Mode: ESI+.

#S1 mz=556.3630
{67.054=20 = C5H7+|81.070=38 = C6H9+|87.044=18 = C4H7O2+|89.060=53|91.054=17 = C7H7+|93.070=26 = C7H9+|95.086=28 = C7H11+|101.060=41 = C5H9O2+|105.070=19 = C8H9+|107.086=18 = C8H11+|109.101=19 = C8H13+|117.070=18 = C9H9+|119.086=22 = C9H11+|120.081=68 = C8H10N+|121.101=26|131.086=35 = C10H11+|133.086=34|133.101=18|135.117=17 = C10H15+|145.101=33 = C11H13+|147.117=21 = C11H15+|159.117=26 = C12H15+|166.086=100 = C9H12NO2+|171.138=24 = C10H19O2+|173.133=37 = C13H17+|174.136=19|199.148=21 = C15H19+|209.133=21 = C16H17+|304.158=33|319.241=27 = C24H31+|337.253=70 = C24H33O+|355.264=71 = C24H35O2+|357.277=15|373.272=30|447.242=16|502.333=33 = C33H44NO3+ (loss of 3 H2O)}
ID: Likely Phe-CA, CC(CCC(=O)NC(Cc1ccccc1)C(=O)O)C1CCC2C3C(O)CC4CC(O)CCC4(C)C3CC(O)C12C or a close isomer (C33H49NO6, [M+H]+). Class: Steroids and steroid derivatives. tR 321 s.

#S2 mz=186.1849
{56.965=1|57.070=14 = C4H9+ (loss of C7H15NO)|58.029=2 = C2H4NO+ (loss of C9H20)|69.070=1 = C5H9+ (loss of C6H15NO)|71.086=7 = C5H11+ (loss of C6H13NO)|81.070=1 = C6H9+ (loss of C5H15NO)|84.960=3|85.101=4 = C6H13+ (loss of C5H11NO)|88.076=3 = C4H10NO+ (loss of C7H14)|102.091=8 = C5H12NO+ (loss of C6H12)|116.107=3 = C6H14NO+ (loss of C5H10)|120.081=1|130.123=1 = C7H16NO+ (loss of C4H8)|131.085=1|145.102=1|168.175=1 = C11H22N+ (loss of H2O)|178.054=1|186.185=100 = C11H24NO+ (precursor)}
ID: [M+H]+ of C11H23NO; best candidate, uncertain: N-methyldecanamide, CCCCCCCCCC(=O)NC. tR 321 s.
Chance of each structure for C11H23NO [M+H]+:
  N-methyldecanamide, CCCCCCCCCC(=O)NC (63%)
  none of these (37%)

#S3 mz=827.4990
{81.070=18 = C6H9+|89.060=9 = C4H9O2+|93.070=10 = C7H9+|95.085=15 = C7H11+|107.085=12 = C8H11+|109.101=21 = C8H13+|121.101=10|131.085=10 = C10H11+|145.101=12 = C11H13+|147.117=11 = C11H15+|159.117=18 = C12H15+|199.148=9 = C15H19+|211.148=12 = C16H19+|213.164=9 = C16H21+|251.179=12 = C19H23+|252.183=9|255.210=9|303.184=25|337.252=35|338.256=18|355.263=100 = C24H35O2+|356.267=46|364.309=16|373.274=88 = C24H37O3+|374.277=36|381.315=39 = C27H41O+|382.318=46|391.284=43|392.287=14|399.326=25 = C27H43O2+|400.330=36|403.146=18|421.158=15|465.147=25 = C15H29O16+|483.158=12 = C15H31O17+|827.496=19 = C38H76NaO17+ (precursor)}
ID: [M+Na]+ of C38H76O17; best candidate, uncertain: CCCCCCCC(=O)OCCOCCOCCOCCOCCOCCOCCOCCOCCOCCOCCOCCOCCOCCOCCO. This ion alone may not settle the call. tR 321 s.

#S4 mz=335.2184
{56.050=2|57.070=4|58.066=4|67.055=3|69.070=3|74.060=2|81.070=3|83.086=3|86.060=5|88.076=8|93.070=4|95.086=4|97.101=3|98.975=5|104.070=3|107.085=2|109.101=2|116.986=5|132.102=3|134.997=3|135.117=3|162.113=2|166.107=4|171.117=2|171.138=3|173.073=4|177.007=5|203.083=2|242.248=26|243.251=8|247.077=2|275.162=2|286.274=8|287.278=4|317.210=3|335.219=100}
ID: Likely formula C18H32O4 ([M+Na]+, ion C18H32NaO4+). tR 322 s.

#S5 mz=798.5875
{159.117=4 = C12H15+|319.242=7 = C24H31+|337.252=33 = C24H33O+|355.263=96 = C24H35O2+|356.267=9|373.274=100 = C24H37O3+|374.277=11|391.285=95 = C24H39O4+|392.288=10|408.311=8 = C24H42NO4+}
ID: Tentative composition C48H80NO8+. This ion alone may not settle the call. tR 322 s.

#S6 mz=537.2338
{357.261=76 = C18H38NaO5+ (loss of C4H4O6S)|358.265=7|411.272=9 = C21H40NaO6+ (loss of CH2O5S)|439.267=100 = C22H40NaO7+ (loss of H2O4S)|440.270=11|457.277=9 = C22H42NaO8+ (loss of SO3)|537.228=4 = C22H42NaO11S+ (precursor)}
ID: Likely formula C22H42O11S ([M+Na]+, ion C22H42NaO11S+). tR 323 s.
Chance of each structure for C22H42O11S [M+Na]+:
  CCCCCCCCCCOCCOCCOCCOCCOC(=O)CC(C(=O)O)S(=O)(=O)O (in silico) (10%)
  CCCCCCCCCCOCCOCCOCCOCCOC(=O)C(CC(=O)O)S(=O)(=O)O (in silico) (6%)
  O=C(CC(C(=O)O)S(=O)(=O)O)OCCCCCCCCCCCCOCCOCCOCCO (4%)
  none of these (80%)

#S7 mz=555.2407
{67.055=15 = C5H7+|69.070=5 = C5H9+|79.054=12 = C6H7+|81.070=10 = C6H9+|91.054=13 = C7H7+|93.070=12 = C7H9+|95.085=11 = C7H11+|105.070=11 = C8H9+|107.086=11 = C8H11+|117.070=35 = C9H9+|119.085=12 = C9H11+|131.086=48 = C10H11+|145.101=37 = C11H13+|173.133=100 = C13H17+|174.136=6|315.156=5 = C17H24NaO4+|375.177=8 = C19H28NaO6+ (loss of C6H12O6)|435.198=16 = C21H32NaO8+ (loss of C4H8O4)|495.219=32 = C23H36NaO10+ (loss of C2H4O2)|555.241=45 = C25H40NaO12+ (precursor)}
ID: Likely formula C25H40O12 ([M+Na]+, ion C25H40NaO12+). This ion alone may not settle the call. tR 324 s.

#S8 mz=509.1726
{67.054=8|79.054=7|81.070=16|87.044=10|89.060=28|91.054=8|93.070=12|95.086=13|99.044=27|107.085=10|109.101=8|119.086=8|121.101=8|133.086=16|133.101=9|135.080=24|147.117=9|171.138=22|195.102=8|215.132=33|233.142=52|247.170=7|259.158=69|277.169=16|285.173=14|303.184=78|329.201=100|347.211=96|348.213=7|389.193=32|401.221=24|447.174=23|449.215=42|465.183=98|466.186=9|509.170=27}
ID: Precursor loses CO2 to 465.183. Small ions: 171.138 C10H19O2+, 147.117 C11H15+, 135.080 C9H11O+, 119.086 C9H11+, 109.101 C8H13+, 107.085 C8H11+, 99.044 C5H7O2+, 95.086 C7H11+, 93.070 C7H9+, 91.054 C7H7+, 89.060 C4H9O2+, 87.044 C4H7O2+, 81.070 C6H9+, 79.054 C6H7+, 67.054 C5H7+. Often a marker: 89.060 (polyethylene glycol unit); isomers are possible. tR 324 s.

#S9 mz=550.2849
{67.055=7 = C5H7+|79.054=6 = C6H7+|81.070=4 = C6H9+|91.054=6 = C7H7+|93.070=5 = C7H9+|95.086=5 = C7H11+|105.070=5 = C8H9+|107.086=4 = C8H11+|117.070=18 = C9H9+|119.086=6 = C9H11+|131.086=26 = C10H11+|145.101=22 = C11H13+|173.133=100 = C13H17+|174.136=7|233.154=10 = C15H21O2+}
ID: Likely formula C25H40O12 ([M+NH4]+, ion C25H44NO12+). tR 325 s.

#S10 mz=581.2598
{199.133=5 = C11H19O3+|401.287=100 = C20H42NaO6+ (loss of C4H4O6S)|402.291=11|455.298=5 = C23H44NaO7+ (loss of CH2O5S)|483.293=78 = C24H44NaO8+ (loss of H2O4S)|484.296=10|501.303=9 = C24H46NaO9+ (loss of SO3)|581.257=4 = C24H46NaO12S+ (precursor)}
ID: Tentative composition C24H46NaO12S+. tR 326 s.

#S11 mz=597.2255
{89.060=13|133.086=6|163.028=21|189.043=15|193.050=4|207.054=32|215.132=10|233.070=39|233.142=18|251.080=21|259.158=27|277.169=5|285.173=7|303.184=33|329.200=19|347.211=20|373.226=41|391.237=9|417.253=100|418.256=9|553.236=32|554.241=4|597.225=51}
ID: Precursor loses CO2 to 553.236. Small ions: 89.060 C4H9O2+. tR 326 s.

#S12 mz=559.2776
{57.070=34 = C4H9+|71.086=34 = C5H11+|73.029=7 = C3H5O2+|73.065=9 = C4H9O+|81.070=6 = C6H9+|83.086=5 = C6H11+|85.101=39 = C6H13+|87.044=7 = C4H7O2+|89.060=100 = C4H9O2+|95.085=4 = C7H11+|99.008=5 = C4H3O3+|99.044=14 = C5H7O2+|107.070=4 = C4H11O3+|133.086=38|143.034=89 = C6H7O4+|145.050=68 = C6H9O4+|171.138=13 = C10H19O2+|177.112=7 = C8H17O4+|179.001=4 = C5H7O5S+|195.123=11 = C8H19O5+|206.996=18 = C6H7O6S+|225.006=50 = C6H9O7S+|239.149=8 = C10H23O6+|447.348=8|541.297=5}
ID: Tentative composition C24H47O12S+. This ion alone may not settle the call. tR 327 s.

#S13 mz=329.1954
{55.055=5 = C4H7+|67.055=17 = C5H7+|69.070=9 = C5H9+|79.054=26 = C6H7+|81.070=38 = C6H9+|83.086=9 = C6H11+|85.065=8 = C5H9O+|91.054=4 = C7H7+|93.070=68 = C7H9+|95.086=13 = C7H11+|107.086=67 = C8H11+|121.101=33|149.133=100 = C11H17+ (loss of C6H12O6)|150.136=6}
ID: Likely formula C17H28O6 ([M+H]+, ion C17H29O6+). Class: Carboxylic acids and derivatives. tR 328 s.

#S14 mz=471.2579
{67.055=11 = C5H7+|69.070=7 = C5H9+|79.054=10 = C6H7+|81.070=20 = C6H9+|85.065=20 = C5H9O+|89.060=8 = C4H9O2+|91.054=12 = C7H7+|93.070=15 = C7H9+|95.086=17 = C7H11+|105.070=18 = C8H9+|107.086=13 = C8H11+|109.101=7 = C8H13+|117.070=18 = C9H9+|119.086=20 = C9H11+|121.101=11|123.080=8 = C8H11O+|129.070=7 = C10H9+|131.086=27 = C10H11+|133.101=19|143.086=11 = C11H11+|145.101=24 = C11H13+|147.117=12 = C11H15+|149.096=10 = C10H13O+|157.101=32 = C12H13+|159.117=9 = C12H15+|161.133=8 = C12H17+|171.117=26 = C13H15+|173.133=95 = C13H17+|213.164=38 = C16H21+|231.175=34 = C16H23O+|291.195=8 = C18H27O3+ (loss of C6H12O6)|385.136=24|403.146=100|421.157=14|426.162=21|471.255=7 = C24H39O9+ (precursor)}
ID: Tentative composition C24H39O9+. tR 328 s.

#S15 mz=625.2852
{199.133=5 = C11H19O3+|445.314=100 = C22H46NaO7+ (loss of C4H4O6S)|446.317=11|527.319=60 = C26H48NaO9+ (loss of H2O4S)|528.322=8|545.329=8 = C26H50NaO10+ (loss of SO3)|625.284=8 = C26H50NaO13S+ (precursor)}
ID: Likely formula C26H50O13S ([M+Na]+, ion C26H50NaO13S+). This ion alone may not settle the call. tR 328 s.

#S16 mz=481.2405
{67.055=7 = C5H7+|79.054=8 = C6H7+|81.070=16 = C6H9+|85.065=8 = C5H9O+|89.060=10 = C4H9O2+|91.054=9 = C7H7+|93.070=11 = C7H9+|95.086=13 = C7H11+|105.070=13 = C8H9+|107.086=14 = C8H11+|109.101=7 = C8H13+|117.070=9 = C9H9+|119.086=16 = C9H11+|121.101=12|131.086=12 = C10H11+|133.101=12|135.117=7 = C10H15+|136.076=10|145.101=15 = C11H13+|147.117=7 = C11H15+|149.132=6 = C11H17+|159.117=24 = C12H15+|161.133=34 = C12H17+|165.055=8 = C9H9O3+|177.127=10 = C12H17O+|182.081=14|201.164=14 = C15H21+|219.175=7 = C15H23O+|301.141=7 = C16H22NaO4+ (loss of C7H16O5)|301.176=30 = C17H26NaO3+ (loss of C6H12O6)|361.162=8 = C18H26NaO6+ (loss of C5H12O3)|361.199=56 = C19H30NaO5+ (loss of C4H8O4)|362.202=6|421.221=81|422.225=9|481.241=100 = C23H38NaO9+ (precursor)}
ID: Tentative composition C23H38NaO9+. tR 329 s.

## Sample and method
Species: Homo sapiens
Instrument: Q Exactive
Study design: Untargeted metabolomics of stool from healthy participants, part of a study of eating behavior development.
Material: stool
Clinical group: healthy
Method: C18 RP-UHPLC, Q Exactive, positive mode
Extract: ethanol-water (9:1)
Dataset: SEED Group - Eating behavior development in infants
